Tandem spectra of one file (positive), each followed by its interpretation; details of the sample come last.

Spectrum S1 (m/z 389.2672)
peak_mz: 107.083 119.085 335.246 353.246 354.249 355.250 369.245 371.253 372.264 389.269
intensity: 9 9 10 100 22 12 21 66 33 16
ann: [C8H11+] [C9H11+] - [C24H33O2+ (loss of 2 H2O)] - - - [C24H35O3+ (loss of H2O)] - [C24H37O4+ (precursor)]
-> Ion C24H37O4+, likely [M+H]+ of C24H36O4; structure open. Confidence 0.87. tR 15.8 min.
Possible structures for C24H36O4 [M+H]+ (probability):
- 3,12-Diketocholanic acid, CC(CCC(=O)O)C1CCC2C3CCC4CC(=O)CCC4(C)C3CC(=O)C12C (10%)
- something else (90%)

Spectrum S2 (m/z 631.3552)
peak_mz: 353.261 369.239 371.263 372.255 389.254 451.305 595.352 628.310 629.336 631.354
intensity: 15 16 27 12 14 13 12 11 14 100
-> No annotation. tR 15.9 min.

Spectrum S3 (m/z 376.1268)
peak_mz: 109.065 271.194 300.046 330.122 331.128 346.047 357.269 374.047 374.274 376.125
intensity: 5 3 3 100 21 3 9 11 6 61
ann: - - - [C18H15F3N3+ (loss of CH2O2)] - - - - - [C19H17F3N3O2+ (precursor)]
-> Tentative composition C19H17F3N3O2+. Confidence 0.58. tR 15.9 min.
Possible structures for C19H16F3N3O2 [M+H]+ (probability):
- Cc1ccc(-c2cc(C(F)(F)F)c3c(C4CC4)nn(CC(=O)O)c3n2)cc1 (38%)
- something else (62%)

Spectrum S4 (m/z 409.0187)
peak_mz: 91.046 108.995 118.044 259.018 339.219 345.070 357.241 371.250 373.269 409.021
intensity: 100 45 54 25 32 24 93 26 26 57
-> No confident match or formula. tR 16.0 min.

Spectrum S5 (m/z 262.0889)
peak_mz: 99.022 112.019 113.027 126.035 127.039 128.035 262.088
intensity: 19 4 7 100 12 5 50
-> Ranked ion formulas (unconfirmed): C14H13FNO3+, score 0.15. tR 16.1 min.

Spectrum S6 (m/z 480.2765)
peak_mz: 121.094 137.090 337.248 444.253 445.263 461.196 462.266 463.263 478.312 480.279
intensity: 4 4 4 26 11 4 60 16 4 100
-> Mass differences fit H2O to 462.266, 2 H2O to 444.253. tR 16.3 min.

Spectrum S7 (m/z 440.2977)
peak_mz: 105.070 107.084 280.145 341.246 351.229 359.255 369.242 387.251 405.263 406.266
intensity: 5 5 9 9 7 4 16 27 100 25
ann: [C8H9+] [C8H11+] - [C23H33O2+ (loss of CH9NO4)] [C24H31O2+ (loss of H11NO4)] [C23H35O3+ (loss of CH7NO3)] [C24H33O3+ (loss of H9NO3)] [C24H35O4+ (loss of 2 H2O + NH3)] [C24H37O5+ (loss of H2O + NH3)] -
-> Tentative composition C24H42NO6+. The call may need more than this one scan. Confidence 0.64. tR 16.3 min.

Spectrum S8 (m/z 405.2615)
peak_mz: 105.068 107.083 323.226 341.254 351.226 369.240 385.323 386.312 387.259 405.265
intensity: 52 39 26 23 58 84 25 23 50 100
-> Tentative composition C24H37O5+. tR 16.3 min.

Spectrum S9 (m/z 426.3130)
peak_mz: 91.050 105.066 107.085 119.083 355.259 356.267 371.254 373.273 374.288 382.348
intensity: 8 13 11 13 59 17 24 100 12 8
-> Tentative composition C24H42NO5+. What was isolated is the M+2 isotope of that ion. tR 16.4 min.

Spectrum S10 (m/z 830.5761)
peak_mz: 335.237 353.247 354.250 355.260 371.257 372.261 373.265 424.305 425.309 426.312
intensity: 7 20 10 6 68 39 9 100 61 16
ann: [C24H31O+] [C24H33O2+] [C16H36NO7+] [C24H35O2+] [C24H35O3+] - - [C24H42NO5+] [C21H45O8+] -
-> Likely 3-Dehydrocholic acid, CC(CCC(=O)O)C1CCC2C3C(O)CC4CC(=O)CCC4(C)C3CC(O)C12C or a close isomer (C24H38O5, [2M+NH4]+). This ion alone may not settle the call. Confidence 0.81. tR 16.4 min.

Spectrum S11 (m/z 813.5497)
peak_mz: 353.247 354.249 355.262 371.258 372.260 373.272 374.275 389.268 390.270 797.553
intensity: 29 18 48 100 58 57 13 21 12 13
ann: [C24H33O2+] - [C24H35O2+] [C24H35O3+] - [C24H37O3+] - [C24H37O4+] - -
-> Tentative composition C48H77O10+. Likely class: Steroids and steroid derivatives. Confidence 0.77. tR 16.5 min.
Possible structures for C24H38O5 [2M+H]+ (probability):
- CC(CCC(=O)O)C1CCC2C3C(O)C(=O)C4CC(O)CCC4(C)C3CCC12C (18%)
- something else (82%)

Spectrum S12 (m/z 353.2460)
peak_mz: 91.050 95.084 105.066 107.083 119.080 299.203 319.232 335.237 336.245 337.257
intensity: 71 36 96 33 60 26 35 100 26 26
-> No confident match or formula. tR 16.5 min.

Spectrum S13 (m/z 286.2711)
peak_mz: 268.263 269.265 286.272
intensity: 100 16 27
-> Ranked ion formulas (unconfirmed): C17H36NO2+, score 0.56. Top candidate: [M+H]+ of C17H35NO2. tR 16.8 min.

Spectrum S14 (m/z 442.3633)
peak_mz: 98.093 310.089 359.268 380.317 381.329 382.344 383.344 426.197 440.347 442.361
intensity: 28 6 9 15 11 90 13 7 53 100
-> Mass differences fit C2H4O2 to 382.344. tR 16.8 min.

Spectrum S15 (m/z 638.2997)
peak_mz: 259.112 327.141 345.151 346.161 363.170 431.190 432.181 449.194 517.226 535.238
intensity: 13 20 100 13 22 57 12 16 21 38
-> Ranked ion formulas (unconfirmed): C35H44NO10+, score 0.11. tR 16.9 min.

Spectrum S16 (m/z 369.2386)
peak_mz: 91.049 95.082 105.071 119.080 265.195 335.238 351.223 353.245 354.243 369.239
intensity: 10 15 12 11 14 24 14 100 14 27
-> Tentative composition C24H33O3+. This ion alone may not settle the call. tR 16.9 min.

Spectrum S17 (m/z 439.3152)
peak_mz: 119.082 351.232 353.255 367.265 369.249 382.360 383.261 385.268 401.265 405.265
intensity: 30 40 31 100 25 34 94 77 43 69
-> No confident match or formula. tR 17.1 min.

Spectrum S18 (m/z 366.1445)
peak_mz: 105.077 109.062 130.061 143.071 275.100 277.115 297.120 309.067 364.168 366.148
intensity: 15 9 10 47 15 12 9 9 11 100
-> Unassigned. tR 17.2 min.

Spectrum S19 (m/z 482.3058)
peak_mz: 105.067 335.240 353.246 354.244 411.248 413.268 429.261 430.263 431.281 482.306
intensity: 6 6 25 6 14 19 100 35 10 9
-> Ranked ion formulas (unconfirmed): C25H44N3O4S+, score 0.12; C24H45NNaO7+, score 0.08. tR 17.2 min.

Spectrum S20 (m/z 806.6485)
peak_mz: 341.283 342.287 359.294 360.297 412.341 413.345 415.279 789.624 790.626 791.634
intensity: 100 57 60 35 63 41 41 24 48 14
ann: [C24H37O+] - [C24H39O2+] - [C24H46NO4+] - [C26H39O4+] [C48H85O8+ (loss of NH3)] - -
-> Ion C48H88NO8+, likely [2M+NH4]+ of C24H42O4; structure open. This ion alone may not settle the call. Confidence 0.89. tR 17.2 min.

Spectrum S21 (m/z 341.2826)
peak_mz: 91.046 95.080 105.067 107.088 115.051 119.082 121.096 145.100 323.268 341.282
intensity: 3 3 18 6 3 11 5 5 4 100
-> Tentative composition C24H37O+. This ion alone may not settle the call. tR 17.3 min.

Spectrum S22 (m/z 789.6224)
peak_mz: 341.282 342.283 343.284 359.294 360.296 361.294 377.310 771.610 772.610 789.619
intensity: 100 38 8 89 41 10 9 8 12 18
ann: [C24H37O+] - - [C24H39O2+] - [C20H41O5+] - [C48H83O7+ (loss of H2O)] - [C48H85O8+ (precursor)]
-> Tentative composition C48H85O8+. Confidence 0.88. tR 17.3 min.
Possible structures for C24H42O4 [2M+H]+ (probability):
- 5beta-Cholane-3alpha,7alpha,12alpha,24-tetrol, CC(CCCO)C1CCC2C3C(O)CC4CC(O)CCC4(C)C3CC(O)C12C (19%)
- CC(O)CC(C)C1CCC2C3C(O)CC4CC(O)CCC4(C)C3CC(O)C12C (3%)
- something else (78%)

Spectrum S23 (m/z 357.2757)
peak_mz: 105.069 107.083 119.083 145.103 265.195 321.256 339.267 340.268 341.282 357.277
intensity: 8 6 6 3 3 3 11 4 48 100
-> Ranked ion formulas (unconfirmed): C19H37N2O4+, score 0.50; C24H37O2+, score 0.46. Top candidate: [M+H]+ of C19H36N2O4. Assuming C19H37N2O4+: fragment formulas: 119.083 C4H11N2O2+, 107.083 C8H11+, 105.069 C8H9+. tR 17.3 min.

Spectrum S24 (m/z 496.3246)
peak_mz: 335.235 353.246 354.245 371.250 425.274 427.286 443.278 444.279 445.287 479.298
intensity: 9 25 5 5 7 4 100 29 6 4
ann: [C24H31O+] [C24H33O2+] [C16H36NO7+] - - - [C27H39O5+ (loss of 2 H2O + NH3)] - - [C27H43O7+ (loss of NH3)]
-> Tentative composition C27H46NO7+. Confidence 0.84. tR 17.4 min.

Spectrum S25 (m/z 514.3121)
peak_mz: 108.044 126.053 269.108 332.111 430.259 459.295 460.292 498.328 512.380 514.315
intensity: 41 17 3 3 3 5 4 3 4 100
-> Ranked ion formulas (unconfirmed): C23H49NO9P+, score 0.08. tR 17.4 min.

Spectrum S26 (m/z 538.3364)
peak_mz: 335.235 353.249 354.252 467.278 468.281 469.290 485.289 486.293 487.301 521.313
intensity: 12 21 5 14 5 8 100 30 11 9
ann: - [C17H37O7+] - [C29H39O5+ (loss of H9NO3)] - - [C29H41O6+ (loss of 2 H2O + NH3)] - - [C29H45O8+ (loss of NH3)]
-> Tentative composition C29H48NO8+. Confidence 0.69. tR 17.4 min.
Possible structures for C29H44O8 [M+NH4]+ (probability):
- Cyasterone, CC1OC(=O)C(C)C1CC(O)C(C)(O)C1CCC2(O)C3=CC(=O)C4CC(O)C(O)CC4(C)C3CCC12C (25%)
- something else (75%)

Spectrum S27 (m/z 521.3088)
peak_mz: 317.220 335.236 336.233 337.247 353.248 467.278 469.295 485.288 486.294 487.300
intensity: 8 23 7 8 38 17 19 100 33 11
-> Mass differences fit 2 H2O to 485.288, 3 H2O to 467.278. tR 17.4 min.

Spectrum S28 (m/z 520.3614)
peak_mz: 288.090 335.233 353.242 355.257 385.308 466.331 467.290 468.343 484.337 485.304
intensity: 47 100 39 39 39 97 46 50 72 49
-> Tentative composition C30H50NO6+. This scan alone may not settle the call. tR 17.5 min.

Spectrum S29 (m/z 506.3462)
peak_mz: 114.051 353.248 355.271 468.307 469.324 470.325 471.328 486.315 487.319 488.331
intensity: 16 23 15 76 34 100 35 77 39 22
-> Mass differences fit H2O to 488.331, 2 H2O to 470.325. tR 17.6 min.

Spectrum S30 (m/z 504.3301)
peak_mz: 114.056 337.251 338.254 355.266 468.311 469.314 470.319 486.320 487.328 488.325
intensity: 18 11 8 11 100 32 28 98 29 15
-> Ranked ion formulas (unconfirmed): C29H46NO6+, score 0.75; C27H47NNaO6+, score 0.16. Assuming C29H46NO6+: fragments: 486.320 C29H44NO5+, 468.311 C29H42NO4+, 355.266 C24H35O2+, 338.254 C16H36NO6+, 337.251 C24H33O+, 114.056 C5H8NO2+. Mass differences fit H2O to 486.320. tR 17.6 min.

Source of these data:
Organism or sample type: Bacteria (unidentified marine isolate)
Mass spectrometer: micrOTOF-Q II
Study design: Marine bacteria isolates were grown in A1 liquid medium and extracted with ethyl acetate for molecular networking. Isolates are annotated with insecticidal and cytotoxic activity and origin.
Medium: A1 liquid medium
Insecticidal activity class: C
Material: bacterial culture extract
Method: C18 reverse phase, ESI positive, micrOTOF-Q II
Extract: ethyl acetate
Title: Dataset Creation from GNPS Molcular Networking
